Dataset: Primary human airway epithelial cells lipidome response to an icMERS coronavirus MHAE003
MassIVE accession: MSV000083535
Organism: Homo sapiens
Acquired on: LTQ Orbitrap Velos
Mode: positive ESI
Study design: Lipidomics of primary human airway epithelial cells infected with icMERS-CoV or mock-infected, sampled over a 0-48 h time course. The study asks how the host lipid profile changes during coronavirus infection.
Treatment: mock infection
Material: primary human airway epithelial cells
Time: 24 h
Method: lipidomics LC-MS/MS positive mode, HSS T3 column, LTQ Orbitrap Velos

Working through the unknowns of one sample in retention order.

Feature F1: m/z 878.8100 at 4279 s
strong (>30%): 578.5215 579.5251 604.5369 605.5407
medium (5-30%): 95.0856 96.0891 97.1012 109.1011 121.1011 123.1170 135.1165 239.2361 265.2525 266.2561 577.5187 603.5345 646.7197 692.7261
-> Low-mass fragments fit 135.1165 C10H15+, 123.1170 C9H15+, 121.1011 C9H13+, 109.1011 C8H13+, 97.1012 C7H13+, 95.0856 C7H11+.

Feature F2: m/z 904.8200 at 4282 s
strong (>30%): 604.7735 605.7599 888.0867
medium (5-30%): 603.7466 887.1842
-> Ion formula probably C57H108NO6+. The selected precursor is its M+2 isotope peak.

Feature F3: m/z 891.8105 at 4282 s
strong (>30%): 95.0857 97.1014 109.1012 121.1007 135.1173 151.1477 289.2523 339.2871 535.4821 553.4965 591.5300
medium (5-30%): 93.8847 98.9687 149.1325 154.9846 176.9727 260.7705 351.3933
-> Low-mass fragments fit 151.1477 C11H19+, 149.1325 C11H17+, 135.1173 C10H15+, 121.1007 C9H13+, 109.1012 C8H13+, 97.1014 C7H13+, 95.0857 C7H11+.
